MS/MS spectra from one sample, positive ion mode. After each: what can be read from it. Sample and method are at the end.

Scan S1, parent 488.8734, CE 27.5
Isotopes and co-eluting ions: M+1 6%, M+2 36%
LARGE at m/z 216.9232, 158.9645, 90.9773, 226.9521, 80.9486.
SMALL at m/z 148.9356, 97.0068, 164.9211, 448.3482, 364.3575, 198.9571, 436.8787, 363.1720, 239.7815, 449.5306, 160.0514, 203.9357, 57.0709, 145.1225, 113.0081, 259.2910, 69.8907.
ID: Reads as inorganic or metal-containing ion. Estimated probability 0.80. Retention 7.9 min.

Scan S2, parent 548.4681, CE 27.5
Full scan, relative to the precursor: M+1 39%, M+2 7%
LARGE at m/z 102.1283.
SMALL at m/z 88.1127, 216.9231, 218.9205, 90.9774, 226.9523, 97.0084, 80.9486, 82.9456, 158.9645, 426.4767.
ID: Formula candidates: C34H62NO4+ 0.56. By mass alone: 102.1283 C6H16N+, 88.1127 C5H14N+. Retention 7.8 min.

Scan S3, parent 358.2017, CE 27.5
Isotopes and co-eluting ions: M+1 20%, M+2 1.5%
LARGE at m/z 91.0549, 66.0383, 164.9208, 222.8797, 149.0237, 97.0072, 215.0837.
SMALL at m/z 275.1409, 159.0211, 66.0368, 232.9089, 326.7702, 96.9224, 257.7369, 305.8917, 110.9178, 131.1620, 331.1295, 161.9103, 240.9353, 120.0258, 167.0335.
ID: Tentative composition C21H28NO4+. This spectrum alone may not be enough to confirm it. Some main peaks are unassigned, so the spectrum may be mixed. Retention 7.9 min.

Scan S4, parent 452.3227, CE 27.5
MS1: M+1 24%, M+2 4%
LARGE at m/z 163.1332 [C8H19O3+], 89.0604 [C4H9O2+], 155.0707 [C8H11O3+], 145.1226 [C8H17O2+], 133.0864 [C6H13O3+], 239.1493 [C10H23O6+], 317.1966, 217.1077 [C10H17O5+].
SMALL at m/z 149.1178 [C7H17O3+], 255.1600, 107.0708 [C4H11O3+], 157.0865 [C8H13O3+], 173.0814 [C8H13O4+], 261.1341, 101.0967 [C6H13O+], 57.0707 [C4H9+], 97.0090, 97.0058, 71.0864 [C5H11+], 180.8950, 177.1126 [C8H17O4+], 149.0236 [C8H5O3+].
ID: [M+NH4]+ of C22H42O8, probably Bis[2-(2-butoxyethoxy)ethyl] hexandioate, CCCCOCCOCCOC(=O)CCCCC(=O)OCCOCCOCCCC. Estimated probability 0.71. Retention 7.9 min.
Structure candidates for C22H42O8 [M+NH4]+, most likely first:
- Bis[2-(2-butoxyethoxy)ethyl] hexandioate, CCCCOCCOCCOC(=O)CCCCC(=O)OCCOCCOCCCC, p=71%
- something else, p=29%

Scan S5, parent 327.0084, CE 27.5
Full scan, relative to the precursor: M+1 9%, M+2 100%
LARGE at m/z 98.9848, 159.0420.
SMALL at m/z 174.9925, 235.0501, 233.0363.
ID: Tentative composition C9H19Cl3O4P+. Retention 8.0 min.

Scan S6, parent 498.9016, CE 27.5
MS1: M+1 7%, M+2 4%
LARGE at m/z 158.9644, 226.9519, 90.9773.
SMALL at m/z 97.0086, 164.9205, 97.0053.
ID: Likely salt cluster ion: C7H3O10F6Na6+. Estimated probability 0.96. Retention 7.8 min.

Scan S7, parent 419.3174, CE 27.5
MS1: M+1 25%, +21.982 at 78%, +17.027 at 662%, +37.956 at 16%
LARGE at m/z 71.0864 [C5H11+], 85.1019 [C6H13+], 120.9958, 57.0708 [C4H9+], 149.0237 [C8H5O3+], 102.9854, 97.0066.
SMALL at m/z 164.9208, 209.0815 [C11H13O4+], 163.0428, 149.0281, 181.0531, 191.0709 [C11H11O3+], 307.1099, 147.9982, 80.9485, 139.0065, 329.7513, 90.9775, 124.1159, 72.9117, 92.8839.
ID: [M+H]+ of C26H42O4; a weak lead is Diisononyl phthalate, CC(C)CCCCCCOC(=O)c1ccccc1C(=O)OCCCCCCC(C)C or something close to it. Class: Benzene and substituted derivatives. This scan alone may not settle the call. Estimated probability 0.50. Retention 8.0 min.
Structure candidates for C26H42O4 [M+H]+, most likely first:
- Diisononyl phthalate, CC(C)CCCCCCOC(=O)c1ccccc1C(=O)OCCCCCCC(C)C, p=50%
- 2-O-pentadecyl 1-O-propyl benzene-1,2-dicarboxylate, CCCCCCCCCCCCCCCOC(=O)c1ccccc1C(=O)OCCC, p=7%
- Bis(3,5,5-trimethylhexyl) phthalate, CC(CCOC(=O)c1ccccc1C(=O)OCCC(C)CC(C)(C)C)CC(C)(C)C, p=4%
- Dinonyl phthalate, CCCCCCCCCOC(=O)c1ccccc1C(=O)OCCCCCCCCC, p=3%
- something else, p=36%

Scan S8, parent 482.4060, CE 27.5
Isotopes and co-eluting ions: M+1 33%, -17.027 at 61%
LARGE at m/z 133.0863, 89.0604, 177.1126, 283.1756 [C12H27O7+].
SMALL at m/z 149.1177 [C7H17O3+], 97.0083, 441.3000, 218.9203, 90.9772, 239.1495 [C10H23O6+], 195.1233 [C8H19O5+], 82.9457, 71.0864 [C5H11+], 220.9351, 288.9228, 97.0055, 80.9485, 306.8528, 238.8138, 87.0809, 101.9581, 96.9072.
ID: Ion C25H56NO7+, likely [M+NH4]+ of C25H52O7; structure open. Class: Organooxygen compounds. Estimated probability 0.88. Retention 7.9 min.
Structure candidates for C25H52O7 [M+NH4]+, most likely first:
- CCCCCCCCCCCCCOCCOCCOCCOCCOCCOCCO, p=27%
- CCCCCCCCCCCC(C)OCCOCCOCCOCCOCCOCCO (in silico), p=8%
- something else, p=65%

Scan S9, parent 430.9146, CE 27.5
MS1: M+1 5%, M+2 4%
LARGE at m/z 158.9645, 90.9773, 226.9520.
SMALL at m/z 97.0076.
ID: Likely salt cluster ion: C6H6O12Na7+. Estimated probability 0.84. Retention 7.9 min.

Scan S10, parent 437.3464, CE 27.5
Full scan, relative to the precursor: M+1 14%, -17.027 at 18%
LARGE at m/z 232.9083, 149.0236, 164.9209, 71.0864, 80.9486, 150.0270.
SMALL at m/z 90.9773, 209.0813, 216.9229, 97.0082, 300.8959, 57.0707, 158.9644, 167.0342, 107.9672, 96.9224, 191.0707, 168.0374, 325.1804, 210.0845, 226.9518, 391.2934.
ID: The ion is C26H46NO4+. The selected precursor is its M+1 isotope peak. Retention 7.9 min.

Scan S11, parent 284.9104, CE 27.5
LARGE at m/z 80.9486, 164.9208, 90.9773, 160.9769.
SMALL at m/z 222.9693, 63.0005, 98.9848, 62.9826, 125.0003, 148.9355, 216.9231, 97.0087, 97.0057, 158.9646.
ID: Reads as inorganic or metal-containing ion. Estimated probability 0.80. The spectrum may be mixed. Retention 7.9 min.

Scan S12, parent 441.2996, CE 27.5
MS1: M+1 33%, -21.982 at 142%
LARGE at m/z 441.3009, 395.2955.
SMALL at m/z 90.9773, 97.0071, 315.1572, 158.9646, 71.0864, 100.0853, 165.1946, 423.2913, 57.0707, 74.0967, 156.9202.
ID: Tentative composition C26H42NaO4+. This scan alone may not settle the call. Retention 7.8 min.

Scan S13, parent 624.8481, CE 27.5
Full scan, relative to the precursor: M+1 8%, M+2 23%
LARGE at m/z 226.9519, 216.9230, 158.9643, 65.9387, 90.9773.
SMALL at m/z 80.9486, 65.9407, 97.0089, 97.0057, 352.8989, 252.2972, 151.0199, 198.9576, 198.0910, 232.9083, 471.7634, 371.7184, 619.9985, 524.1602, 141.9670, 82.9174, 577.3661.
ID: Reads as inorganic or metal-containing ion. Estimated probability 0.80. Retention 7.8 min.

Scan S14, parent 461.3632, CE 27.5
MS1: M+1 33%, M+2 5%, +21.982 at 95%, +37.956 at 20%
LARGE at m/z 85.1019 [C6H13+], 71.0863 [C5H11+], 57.0708 [C4H9+], 149.0237 [C8H5O3+].
SMALL at m/z 99.1174 [C7H15+], 209.0812 [C11H13O4+], 191.0706 [C11H11O3+], 167.0344 [C8H7O4+].
ID: [M+H]+ of C29H48O4; a weak lead is CC(C)CCCCCCCCOC(=O)c1ccccc1C(=O)OCCCCCCCC(C)C or something close to it. Class: Benzene and substituted derivatives. Estimated probability 0.51. Retention 7.9 min.
Structure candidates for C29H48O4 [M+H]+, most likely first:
- CC(C)CCCCCCCCOC(=O)c1ccccc1C(=O)OCCCCCCCC(C)C, p=16%
- 1-O-decyl 2-O-undecyl benzene-1,2-dicarboxylate, CCCCCCCCCCCOC(=O)c1ccccc1C(=O)OCCCCCCCCCC, p=8%
- CC(C)CCCCCCCCCCOC(=O)c1ccccc1C(=O)OCCCCCC(C)C, p=5%
- 1-O-decyl 2-O-(9-methyldecyl) benzene-1,2-dicarboxylate, CCCCCCCCCCOC(=O)c1ccccc1C(=O)OCCCCCCCCC(C)C, p=4%
- 2-O-(8-methylnonyl) 1-O-undecyl benzene-1,2-dicarboxylate, CCCCCCCCCCCOC(=O)c1ccccc1C(=O)OCCCCCCCC(C)C, p=3%
- something else, p=64%

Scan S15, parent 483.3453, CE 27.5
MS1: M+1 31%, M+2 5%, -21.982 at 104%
LARGE at m/z 483.3456 [precursor].
SMALL at m/z 329.1728 [C18H26NaO4+], 343.1888 [C19H28NaO4+], 89.0604, 133.0863, 171.0055, 97.0081, 134.0898, 177.1127, 357.1480.
ID: [M+Na]+ of C29H48O4; a weak lead is 1-O-decyl 2-O-(9-methyldecyl) benzene-1,2-dicarboxylate, CCCCCCCCCCOC(=O)c1ccccc1C(=O)OCCCCCCCCC(C)C or something close to it. Class: Benzene and substituted derivatives. Estimated probability 0.52. Retention 7.9 min.
Structure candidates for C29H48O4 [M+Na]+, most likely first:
- 1-O-decyl 2-O-undecyl benzene-1,2-dicarboxylate, CCCCCCCCCCCOC(=O)c1ccccc1C(=O)OCCCCCCCCCC, p=30%
- 1-O-decyl 2-O-(9-methyldecyl) benzene-1,2-dicarboxylate, CCCCCCCCCCOC(=O)c1ccccc1C(=O)OCCCCCCCCC(C)C, p=17%
- 2-O-(8-methylnonyl) 1-O-undecyl benzene-1,2-dicarboxylate, CCCCCCCCCCCOC(=O)c1ccccc1C(=O)OCCCCCCCC(C)C, p=10%
- CC(C)CCCCCCCCOC(=O)c1ccccc1C(=O)OCCCCCCCC(C)C, p=8%
- something else, p=35%

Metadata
Source: Homo sapiens
Mass spectrometer: Thermo Q Exactive Orbitrap
Treatment: adipogenic differentiation cocktail
Extract: hexane phase
Method: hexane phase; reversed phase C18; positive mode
Material: Adipocyte spheroids
Strain: TERT-hWA
Time: day 6
Project: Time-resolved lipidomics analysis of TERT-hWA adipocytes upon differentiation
